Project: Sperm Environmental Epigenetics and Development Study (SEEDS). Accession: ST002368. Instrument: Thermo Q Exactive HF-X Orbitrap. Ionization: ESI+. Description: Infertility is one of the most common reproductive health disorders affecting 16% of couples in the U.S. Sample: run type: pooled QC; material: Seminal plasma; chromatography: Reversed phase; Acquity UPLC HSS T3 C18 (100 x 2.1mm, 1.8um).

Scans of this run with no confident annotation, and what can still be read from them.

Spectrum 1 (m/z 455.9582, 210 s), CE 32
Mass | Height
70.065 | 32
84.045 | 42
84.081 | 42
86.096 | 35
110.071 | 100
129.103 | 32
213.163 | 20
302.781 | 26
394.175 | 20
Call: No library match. Formula: undetermined. Small ions: 110.071 C5H8N3+, 86.096 C5H12N+, 84.081 C5H10N+, 84.045 C4H6NO+, 70.065 C4H8N+.

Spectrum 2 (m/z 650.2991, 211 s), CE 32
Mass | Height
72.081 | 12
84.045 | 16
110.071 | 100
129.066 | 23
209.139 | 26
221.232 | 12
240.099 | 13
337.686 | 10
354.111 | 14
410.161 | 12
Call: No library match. Tentative formulas, best first: C25H44N7O13+, score 0.24. Small ions: 129.066 C5H9N2O2+, 110.071 C5H8N3+, 84.045 C4H6NO+, 72.081 C4H10N+. The spectrum may be mixed.

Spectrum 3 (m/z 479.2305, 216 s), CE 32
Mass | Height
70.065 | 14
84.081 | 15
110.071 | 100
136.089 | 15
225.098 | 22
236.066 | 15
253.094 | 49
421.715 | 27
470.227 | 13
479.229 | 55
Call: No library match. Formula: undetermined. Small ions: 110.071 C5H8N3+, 84.081 C5H10N+, 70.065 C4H8N+. The spectrum may be mixed.

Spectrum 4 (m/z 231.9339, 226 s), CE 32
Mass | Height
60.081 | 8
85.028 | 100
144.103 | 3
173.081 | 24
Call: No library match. Formula: undetermined. The spectrum may be mixed.

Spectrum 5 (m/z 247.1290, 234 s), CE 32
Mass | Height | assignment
74.060 | 55 | C3H8NO+
84.044 | 39 | C4H6NO+
86.096 | 100 | C5H12N+
88.039 | 60 | C3H6NO2+
129.102 | 64 | C6H13N2O+
132.102 | 99 | C6H14NO2+
141.102 | 33 | C7H13N2O+
166.086 | 33 | C9H12NO2+ (CH7NO3 lost)
201.123 | 77 | C9H17N2O3+ (CH2O2 lost)
212.092 | 34 | C10H14NO4+ (H2O + NH3 lost)
Call: Ion C10H19N2O5+, likely [M+H]+ of C10H18N2O5; structure open. Likely class: Carboxylic acids and derivatives. Estimated probability 0.92.
Possible structures for C10H18N2O5 [M+H]+ (probability): aspartylleucine, CC(C)CC(NC(=O)C(N)CC(=O)O)C(=O)O (0.30); Asp-Ile, CCC(C)C(NC(=O)C(N)CC(=O)O)C(=O)O (0.11); other (0.59)

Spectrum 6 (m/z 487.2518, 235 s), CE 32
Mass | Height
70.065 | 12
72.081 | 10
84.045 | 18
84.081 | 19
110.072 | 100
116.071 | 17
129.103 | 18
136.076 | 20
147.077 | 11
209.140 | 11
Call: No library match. Formula: undetermined. Small ions: 147.077 C5H11N2O3+, 136.076 C8H10NO+, 116.071 C5H10NO2+, 110.072 C5H8N3+, 84.081 C5H10N+, 84.045 C4H6NO+, 72.081 C4H10N+, 70.065 C4H8N+.

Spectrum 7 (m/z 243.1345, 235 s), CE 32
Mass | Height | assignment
84.044 | 66 | C4H6NO+
84.081 | 42 | C5H10N+
86.097 | 100 | C5H12N+
129.066 | 7 | C5H9N2O2+
132.102 | 96 | C6H14NO2+
141.066 | 8 | C6H9N2O2+
197.129 | 96 | C10H17N2O2+ (CH2O2 lost)
225.125 | 6 | 
229.000 | 7 | 
243.132 | 22 | precursor
Call: Ion C11H19N2O4+, likely [M+H]+ of C11H18N2O4; structure open. Estimated probability 0.81. The spectrum may be mixed.
Possible structures for C11H18N2O4 [M+H]+ (probability): 3-(5-butan-2-yl-3,6-dioxopiperazin-2-yl)propanoic acid, CCC(C)C1NC(=O)C(CCC(=O)O)NC1=O (0.04); PyroglutamylIsoleucine, CCC(C)C(NC(=O)C1CCC(=O)N1)C(=O)O (0.04); Pyroglutamylleucine, CC(C)CC(NC(=O)C1CCC(=O)N1)C(=O)O (0.04); other (0.88)

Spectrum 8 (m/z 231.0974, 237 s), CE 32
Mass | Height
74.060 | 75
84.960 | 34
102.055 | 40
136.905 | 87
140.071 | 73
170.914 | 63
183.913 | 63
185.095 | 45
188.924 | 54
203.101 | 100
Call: Ion formula probably C9H15N2O5+. The call may need more than this one scan.

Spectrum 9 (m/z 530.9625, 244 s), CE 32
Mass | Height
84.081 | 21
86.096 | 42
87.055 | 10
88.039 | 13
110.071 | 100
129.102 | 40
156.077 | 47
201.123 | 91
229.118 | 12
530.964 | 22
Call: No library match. Formula: undetermined. Small ions: 156.077 C6H10N3O2+, 129.102 C6H13N2O+, 110.071 C5H8N3+, 88.039 C3H6NO2+, 87.055 C3H7N2O+, 86.096 C5H12N+, 84.081 C5H10N+. The spectrum may be mixed.

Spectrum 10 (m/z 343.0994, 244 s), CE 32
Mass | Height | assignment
86.097 | 28 | C5H12N+
87.056 | 24 | C3H7N2O+
110.072 | 7 | 
141.102 | 8 | C7H13N2O+
141.999 | 27 | C2H8NO2S2+
156.103 | 7 | C8H14NO2+
183.113 | 7 | C9H15N2O2+
201.123 | 100 | C9H17N2O3+
213.037 | 47 | C5H13N2O3S2+
229.118 | 20 | C10H17N2O4+
Call: Ion C11H23N2O6S2+, likely [M+H]+ of C11H22N2O6S2; structure open. This scan alone may not settle the call. Estimated probability 0.92.
Possible structures for C11H22N2O6S2 [M+H]+ (probability): CC(C)(CO)C(O)C(=O)NCCC(=O)NCCS(=O)(O)=S (in silico) (0.20); other (0.80)

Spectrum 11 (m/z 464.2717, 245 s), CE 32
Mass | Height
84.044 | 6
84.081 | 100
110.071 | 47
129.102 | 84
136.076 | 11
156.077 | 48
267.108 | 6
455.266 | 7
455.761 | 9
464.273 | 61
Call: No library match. Tentative formulas, best first: C19H38N5O8+, score 0.40. Small ions: 156.077 C6H10N3O2+, 136.076 C8H10NO+, 129.102 C6H13N2O+, 110.071 C5H8N3+, 84.081 C5H10N+, 84.044 C4H6NO+. The spectrum may be mixed.

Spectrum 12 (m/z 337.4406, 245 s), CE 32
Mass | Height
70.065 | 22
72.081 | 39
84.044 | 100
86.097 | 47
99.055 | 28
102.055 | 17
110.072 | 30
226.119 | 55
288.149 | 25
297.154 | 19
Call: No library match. Formula: undetermined. Small ions: 110.072 C5H8N3+, 102.055 C4H8NO2+, 99.055 C4H7N2O+, 86.097 C5H12N+, 84.044 C4H6NO+, 72.081 C4H10N+, 70.065 C4H8N+. The spectrum may be mixed.

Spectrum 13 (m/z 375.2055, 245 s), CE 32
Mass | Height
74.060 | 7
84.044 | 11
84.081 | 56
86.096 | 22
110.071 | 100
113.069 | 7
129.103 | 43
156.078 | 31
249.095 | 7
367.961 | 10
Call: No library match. Formula: undetermined. Small ions: 110.071 C5H8N3+, 86.096 C5H12N+, 84.081 C5H10N+, 84.044 C4H6NO+, 74.060 C3H8NO+. The spectrum may be mixed.

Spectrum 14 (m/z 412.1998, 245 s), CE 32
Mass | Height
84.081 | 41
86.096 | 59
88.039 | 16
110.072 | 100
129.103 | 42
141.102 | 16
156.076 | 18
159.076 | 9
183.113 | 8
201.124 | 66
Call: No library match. Tentative formulas, best first: C19H31N3O5P+, score 0.48; C20H31ClN3O4+, score 0.15. Small ions: 159.076 C6H11N2O3+, 156.076 C6H10N3O2+, 141.102 C7H13N2O+, 129.103 C6H13N2O+, 110.072 C5H8N3+, 88.039 C3H6NO2+, 86.096 C5H12N+, 84.081 C5H10N+. The spectrum may be mixed.

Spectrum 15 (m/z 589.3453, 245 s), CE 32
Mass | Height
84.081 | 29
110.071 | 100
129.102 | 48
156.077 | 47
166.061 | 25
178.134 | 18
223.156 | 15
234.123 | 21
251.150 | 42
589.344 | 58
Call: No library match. Formula: undetermined. Small ions: 156.077 C6H10N3O2+, 129.102 C6H13N2O+, 110.071 C5H8N3+, 84.081 C5H10N+.
